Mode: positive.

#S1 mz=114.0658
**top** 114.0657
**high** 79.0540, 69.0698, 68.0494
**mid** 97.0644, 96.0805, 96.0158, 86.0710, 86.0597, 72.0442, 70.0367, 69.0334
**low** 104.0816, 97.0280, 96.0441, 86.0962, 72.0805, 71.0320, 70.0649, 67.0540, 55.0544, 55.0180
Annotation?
Ion formula C4H8N3O+; adduct and structure open. This scan alone may not settle the call. Retention time: 11 s.

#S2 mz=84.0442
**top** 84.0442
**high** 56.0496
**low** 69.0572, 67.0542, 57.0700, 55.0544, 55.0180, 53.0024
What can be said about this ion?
Ion C4H6NO+, likely [M+H]+ of C4H5NO; structure open. Confidence 0.83. Retention time: 9 s.
Peaks:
- 55.0180 = C3H3O+ loss of CH3N
- 56.0496 = C3H6N+ loss of CO
- 84.0442 = precursor

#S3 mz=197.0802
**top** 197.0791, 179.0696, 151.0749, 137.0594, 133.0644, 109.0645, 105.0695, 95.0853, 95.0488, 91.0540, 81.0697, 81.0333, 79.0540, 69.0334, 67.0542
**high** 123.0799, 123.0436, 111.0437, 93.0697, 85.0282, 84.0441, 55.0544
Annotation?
Neutral losses: H2O to 179.0696, CH2O2 to 151.0749, C2H4O2 to 137.0594, CH2O2 + H2O to 133.0644. Low-mass fragments fit 151.0749 C9H11O2+, 137.0594 C8H9O2+, 123.0799 C8H11O+, 123.0436 C7H7O2+, 111.0437 C6H7O2+, 109.0645 C7H9O+, 105.0695 C8H9+, 95.0853 C7H11+, 95.0488 C6H7O+, 93.0697 C7H9+, 91.0540 C7H7+, 85.0282 C4H5O2+, 81.0697 C6H9+, 81.0333 C5H5O+, 79.0540 C6H7+, 69.0334 C4H5O+, 67.0542 C5H7+, 55.0544 C4H7+. Possible markers: 91.0540 (benzyl or tropylium). Retention time: 4 s.

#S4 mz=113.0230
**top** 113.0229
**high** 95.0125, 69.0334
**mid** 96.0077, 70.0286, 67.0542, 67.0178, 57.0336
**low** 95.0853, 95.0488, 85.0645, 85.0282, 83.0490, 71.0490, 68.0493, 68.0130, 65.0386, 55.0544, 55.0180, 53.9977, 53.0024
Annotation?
Tentatively 3-Furoic acid, O=C(O)c1ccoc1 or a related isomer (C5H4O3, [M+H]+). Confidence 0.64. Retention time: 8 s.
Ranked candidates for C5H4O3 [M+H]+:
- 3-Furoic acid, O=C(O)c1ccoc1: 0.22
- 5-hydroxypyran-2-one, O=c1ccc(O)co1: 0.05
- 6-hydroxypyran-2-one, O=c1cccc(O)o1: 0.03
- other: 0.70
Peaks:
- 53.0024 = C3HO+ loss of C2H4O2
- 57.0336 = C3H5O+ loss of C2O2
- 67.0178 = C4H3O+ loss of CH2O2
- 69.0334 = C4H5O+ loss of CO2
- 85.0282 = C4H5O2+ loss of CO
- 95.0125 = C5H3O2+ loss of H2O
- 113.0229 = precursor

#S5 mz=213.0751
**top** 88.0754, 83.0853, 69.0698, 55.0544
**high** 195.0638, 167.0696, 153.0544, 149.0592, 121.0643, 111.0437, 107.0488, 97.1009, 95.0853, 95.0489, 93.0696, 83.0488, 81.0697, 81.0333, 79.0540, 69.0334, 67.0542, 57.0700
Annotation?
Neutral losses: H2O to 195.0638, CH2O2 to 167.0696, CH2O2 + H2O to 149.0592, C5H8O4 to 81.0333. Low-mass fragments fit 153.0544 C8H9O3+, 121.0643 C8H9O+, 111.0437 C6H7O2+, 107.0488 C7H7O+, 95.0853 C7H11+, 95.0489 C6H7O+, 93.0696 C7H9+, 83.0853 C6H11+, 83.0488 C5H7O+, 81.0697 C6H9+, 81.0333 C5H5O+, 79.0540 C6H7+, 69.0698 C5H9+, 69.0334 C4H5O+, 67.0542 C5H7+, 57.0700 C4H9+, 55.0544 C4H7+. Retention time: 6 s.

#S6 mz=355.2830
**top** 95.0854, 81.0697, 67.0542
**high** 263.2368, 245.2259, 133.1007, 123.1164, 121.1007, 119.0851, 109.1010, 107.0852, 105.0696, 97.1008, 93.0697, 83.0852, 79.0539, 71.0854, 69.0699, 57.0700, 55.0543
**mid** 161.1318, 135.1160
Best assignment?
Ion C21H39O4+, likely [M+H]+ of C21H38O4; structure open. Confidence 0.95. Retention time: 8 s.
Peaks:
- 55.0543 = C4H7+
- 57.0700 = C4H9+
- 67.0542 = C5H7+
- 69.0699 = C5H9+
- 71.0854 = C5H11+
- 79.0539 = C6H7+
- 81.0697 = C6H9+
- 83.0852 = C6H11+
- 93.0697 = C7H9+
- 95.0854 = C7H11+
- 97.1008 = C7H13+
- 105.0696 = C8H9+
- 107.0852 = C8H11+
- 109.1010 = C8H13+
- 119.0851 = C9H11+
- 121.1007 = C9H13+
- 123.1164 = C9H15+
- 133.1007 = C10H13+
- 135.1160 = C10H15+
- 161.1318 = C12H17+ loss of C9H22O4
- 245.2259 = C18H29+ loss of C3H10O4
- 263.2368 = C18H31O+ loss of C3H8O3

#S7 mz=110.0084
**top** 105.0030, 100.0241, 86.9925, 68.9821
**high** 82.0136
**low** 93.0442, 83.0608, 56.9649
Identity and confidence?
Reads as magnesium adduct ion (MgC3H4NO2+). Confidence 0.97. Retention time: 15 s.

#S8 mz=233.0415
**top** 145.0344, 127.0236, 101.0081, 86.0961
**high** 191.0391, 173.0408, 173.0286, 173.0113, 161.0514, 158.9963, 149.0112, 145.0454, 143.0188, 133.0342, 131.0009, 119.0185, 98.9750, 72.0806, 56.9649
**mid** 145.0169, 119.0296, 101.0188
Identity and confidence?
Low-mass fragments fit 72.0806 C4H10N+. Retention time: 18 s.

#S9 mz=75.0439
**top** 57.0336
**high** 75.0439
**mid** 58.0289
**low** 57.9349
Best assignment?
Ion C3H7O2+, likely [M+H]+ of C3H6O2; structure open. Confidence 0.78. Retention time: 12 s.
Ranked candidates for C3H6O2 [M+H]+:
- Methyl acetate, COC(C)=O: 0.26
- propionate, CCC(=O)O: 0.06
- hydroperoxycyclopropane, OOC1CC1: 0.05
- other: 0.63
Peaks:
- 57.0336 = C3H5O+ loss of H2O
- 75.0439 = precursor

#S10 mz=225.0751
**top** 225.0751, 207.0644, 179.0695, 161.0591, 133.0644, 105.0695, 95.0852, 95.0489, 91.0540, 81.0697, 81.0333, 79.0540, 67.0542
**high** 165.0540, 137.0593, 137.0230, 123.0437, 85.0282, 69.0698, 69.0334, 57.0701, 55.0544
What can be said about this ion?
Neutral losses: H2O to 207.0644, CH2O2 to 179.0695, C2H4O2 to 165.0540, CH2O2 + H2O to 161.0591. Low-mass fragments fit 137.0593 C8H9O2+, 123.0437 C7H7O2+, 105.0695 C8H9+, 95.0852 C7H11+, 95.0489 C6H7O+, 91.0540 C7H7+, 85.0282 C4H5O2+, 81.0697 C6H9+, 81.0333 C5H5O+, 79.0540 C6H7+, 69.0698 C5H9+, 69.0334 C4H5O+, 67.0542 C5H7+, 57.0701 C4H9+, 55.0544 C4H7+. Possible markers: 91.0540 (benzyl or tropylium). Retention time: 4 s.

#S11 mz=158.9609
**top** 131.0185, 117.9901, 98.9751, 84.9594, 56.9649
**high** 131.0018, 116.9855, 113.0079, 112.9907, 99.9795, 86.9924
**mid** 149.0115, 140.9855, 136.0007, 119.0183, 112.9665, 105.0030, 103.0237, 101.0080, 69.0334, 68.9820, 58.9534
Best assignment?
Reads as inorganic or metal-containing ion. This scan alone may not settle the call. Confidence 0.78. Retention time: 14 s.

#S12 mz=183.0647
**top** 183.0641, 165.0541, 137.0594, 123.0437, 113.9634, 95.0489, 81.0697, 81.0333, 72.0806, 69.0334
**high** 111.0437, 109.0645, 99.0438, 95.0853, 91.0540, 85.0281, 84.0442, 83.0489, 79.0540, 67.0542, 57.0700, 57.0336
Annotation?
Ion formula C9H11O4+; adduct and structure open. Confidence 1.00. Retention time: 3 s.
Ranked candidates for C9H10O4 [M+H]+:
- Hydroxyphenyllactic acid, O=C(O)C(O)Cc1ccc(O)cc1: 0.13
- other: 0.87
Peaks:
- 57.0336 = C3H5O+ loss of C6H6O3
- 67.0542 = C5H7+ loss of C4H4O4
- 69.0334 = C4H5O+ loss of C5H6O3
- 79.0540 = C6H7+ loss of C3H4O4
- 81.0333 = C5H5O+ loss of C4H6O3
- 81.0697 = C6H9+ loss of C3H2O4
- 83.0489 = C5H7O+ loss of C4H4O3
- 85.0281 = C4H5O2+ loss of C5H6O2
- 91.0540 = C7H7+ loss of C2H4O4
- 95.0489 = C6H7O+ loss of C3H4O3
- 95.0853 = C7H11+ loss of C2O4
- 99.0438 = C5H7O2+ loss of C4H4O2
- 109.0645 = C7H9O+ loss of C2H2O3
- 111.0437 = C6H7O2+ loss of C3H4O2
- 123.0437 = C7H7O2+ loss of C2H4O2
- 137.0594 = C8H9O2+ loss of CH2O2
- 165.0541 = C9H9O3+ loss of H2O
- 183.0641 = precursor

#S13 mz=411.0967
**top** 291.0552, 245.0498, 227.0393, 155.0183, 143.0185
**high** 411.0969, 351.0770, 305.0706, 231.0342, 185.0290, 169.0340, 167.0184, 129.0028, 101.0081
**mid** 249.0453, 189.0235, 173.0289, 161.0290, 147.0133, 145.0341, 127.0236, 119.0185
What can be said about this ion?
Neutral losses: C2H4O2 to 351.0770, C6H12O6 to 231.0342. Ranked ion formulas (unconfirmed): C19H20N2NaO5S+ (96% of fragment height). Retention time: 18 s.

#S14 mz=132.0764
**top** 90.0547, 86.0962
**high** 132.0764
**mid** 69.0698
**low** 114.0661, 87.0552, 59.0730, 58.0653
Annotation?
Ion formula C4H10N3O2+; adduct and structure open. Much of the strong signal is not assigned to this ion. Retention time: 17 s.

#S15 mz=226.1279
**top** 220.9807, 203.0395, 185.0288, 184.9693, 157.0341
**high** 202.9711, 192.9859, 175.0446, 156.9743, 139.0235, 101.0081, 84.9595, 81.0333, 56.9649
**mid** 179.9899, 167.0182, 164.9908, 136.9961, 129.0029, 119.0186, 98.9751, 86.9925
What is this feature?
Unknown. Retention time: 14 s.

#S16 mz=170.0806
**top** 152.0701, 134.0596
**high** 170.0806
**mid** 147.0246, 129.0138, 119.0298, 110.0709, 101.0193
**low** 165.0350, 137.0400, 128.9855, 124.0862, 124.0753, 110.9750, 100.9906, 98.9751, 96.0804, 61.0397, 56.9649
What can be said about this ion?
[M+H]+ of C8H11NO3; best candidate, uncertain: pyridoxine, Cc1ncc(CO)c(CO)c1O. This scan alone may not settle the call. Confidence 0.54. Retention time: 19 s.
Ranked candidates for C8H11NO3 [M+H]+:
- pyridoxine, Cc1ncc(CO)c(CO)c1O: 0.54
- other: 0.46
Peaks:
- 124.0753 = C7H10NO+ loss of CH2O2
- 134.0596 = C8H8NO+ loss of 2 H2O
- 152.0701 = C8H10NO2+ loss of H2O
- 170.0806 = precursor

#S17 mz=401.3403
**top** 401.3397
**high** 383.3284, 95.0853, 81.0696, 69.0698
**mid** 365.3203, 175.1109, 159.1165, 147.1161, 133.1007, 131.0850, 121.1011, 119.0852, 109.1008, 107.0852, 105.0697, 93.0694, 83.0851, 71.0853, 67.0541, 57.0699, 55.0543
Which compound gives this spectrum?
Ion C27H45O2+, likely [M+H]+ of C27H44O2; structure open. Confidence 0.82. Retention time: 10 s.
Ranked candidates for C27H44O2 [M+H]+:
- 5alpha-Cholestane-3,6-dione, CC(C)CCCC(C)C1CCC2C3CC(=O)C4CC(=O)CCC4(C)C3CCC12C: 0.14
- CC(C)CCCC(C)C1CCC2C3CCC4(O)C(=O)C=CCC4(C)C3CCC12C: 0.07
- CC(C)CCCC(C)C1CCC2C3C(C=O)=C4CC(O)CCC4(C)C3CCC12C: 0.04
- alfacalcidol, C=C1C(=CC=C2CCCC3(C)C2CCC3C(C)CCCC(C)C)CC(O)CC1O: 0.04
- CC(C)CCCC(C)C1CCC2C3CCC45OC4C(=O)CCC5(C)C3CCC12C: 0.03
- other: 0.68
Peaks:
- 55.0543 = C4H7+
- 57.0699 = C4H9+
- 67.0541 = C5H7+
- 69.0698 = C5H9+
- 71.0853 = C5H11+
- 81.0696 = C6H9+
- 83.0851 = C6H11+
- 93.0694 = C7H9+
- 95.0853 = C7H11+
- 105.0697 = C8H9+
- 107.0852 = C8H11+
- 109.1008 = C8H13+
- 119.0852 = C9H11+
- 121.1011 = C9H13+
- 131.0850 = C10H11+
- 133.1007 = C10H13+
- 147.1161 = C11H15+
- 159.1165 = C12H15+
- 175.1109 = C12H15O+
- 365.3203 = C27H41+ loss of 2 H2O
- 401.3397 = precursor

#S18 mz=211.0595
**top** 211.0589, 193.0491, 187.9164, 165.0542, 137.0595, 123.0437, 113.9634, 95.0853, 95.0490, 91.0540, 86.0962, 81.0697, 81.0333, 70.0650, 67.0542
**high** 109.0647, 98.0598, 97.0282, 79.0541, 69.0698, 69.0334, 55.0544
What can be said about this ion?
Neutral losses: H2O to 193.0491, CH2O2 to 165.0542, C2H2O3 to 137.0595. Low-mass fragments fit 137.0595 C8H9O2+, 123.0437 C7H7O2+, 109.0647 C7H9O+, 97.0282 C5H5O2+, 95.0490 C6H7O+, 91.0540 C7H7+, 81.0697 C6H9+, 81.0333 C5H5O+, 79.0541 C6H7+, 69.0698 C5H9+, 69.0334 C4H5O+, 67.0542 C5H7+, 55.0544 C4H7+. Possible markers: 91.0540 (benzyl or tropylium). Retention time: 7 s.

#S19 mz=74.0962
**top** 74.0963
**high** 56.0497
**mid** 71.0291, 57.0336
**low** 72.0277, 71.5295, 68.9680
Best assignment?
Ion formula C4H12N+; adduct and structure open. This scan alone may not settle the call. Retention time: 14 s.

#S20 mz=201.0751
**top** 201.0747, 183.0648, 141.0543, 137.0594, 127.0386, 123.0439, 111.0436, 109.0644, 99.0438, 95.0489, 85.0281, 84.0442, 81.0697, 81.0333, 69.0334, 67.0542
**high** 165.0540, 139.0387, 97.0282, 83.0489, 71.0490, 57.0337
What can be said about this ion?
Neutral losses: H2O to 183.0648, C2H4O2 to 141.0543, CH2O2 + H2O to 137.0594, C5H8O4 to 69.0334. Low-mass fragments fit 141.0543 C7H9O3+, 139.0387 C7H7O3+, 137.0594 C8H9O2+, 127.0386 C6H7O3+, 123.0439 C7H7O2+, 111.0436 C6H7O2+, 109.0644 C7H9O+, 99.0438 C5H7O2+, 97.0282 C5H5O2+, 95.0489 C6H7O+, 85.0281 C4H5O2+, 84.0442 C4H6NO+, 83.0489 C5H7O+, 81.0697 C6H9+, 81.0333 C5H5O+, 71.0490 C4H7O+, 69.0334 C4H5O+, 67.0542 C5H7+, 57.0337 C3H5O+. Possible markers: 84.0442 (glutamate or glutamine fragment). Retention time: 4 s.

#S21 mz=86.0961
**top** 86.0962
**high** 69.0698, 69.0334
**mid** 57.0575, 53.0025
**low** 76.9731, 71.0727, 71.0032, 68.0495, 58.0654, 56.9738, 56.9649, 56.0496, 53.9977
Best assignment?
Ion C5H12N+, likely [M+H]+ of C5H11N; structure open. Retention time: 19 s.

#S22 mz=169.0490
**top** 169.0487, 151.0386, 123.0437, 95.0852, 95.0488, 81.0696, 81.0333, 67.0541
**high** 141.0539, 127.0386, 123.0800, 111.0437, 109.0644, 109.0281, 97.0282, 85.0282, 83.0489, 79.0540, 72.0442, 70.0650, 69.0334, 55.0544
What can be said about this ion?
Neutral losses: H2O to 151.0386, CH2O2 to 123.0437, C2H4O2 to 109.0281, C2H2O3 to 95.0488. Low-mass fragments fit 141.0539 C7H9O3+, 127.0386 C6H7O3+, 123.0437 C7H7O2+, 111.0437 C6H7O2+, 109.0644 C7H9O+, 109.0281 C6H5O2+, 97.0282 C5H5O2+, 95.0488 C6H7O+, 85.0282 C4H5O2+, 83.0489 C5H7O+, 81.0696 C6H9+, 81.0333 C5H5O+, 79.0540 C6H7+, 69.0334 C4H5O+, 67.0541 C5H7+, 55.0544 C4H7+. Retention time: 4 s.

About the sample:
Organism or sample type: Mus musculus
Mass spectrometer: Q Exactive
Preparation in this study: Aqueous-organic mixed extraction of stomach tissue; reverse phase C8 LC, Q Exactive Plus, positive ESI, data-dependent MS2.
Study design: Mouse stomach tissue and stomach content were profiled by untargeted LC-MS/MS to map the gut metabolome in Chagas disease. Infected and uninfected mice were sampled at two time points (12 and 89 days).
Material: stomach tissue
Method: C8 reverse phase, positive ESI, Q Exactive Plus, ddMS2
Study: Mice GIMap Stomach Positive
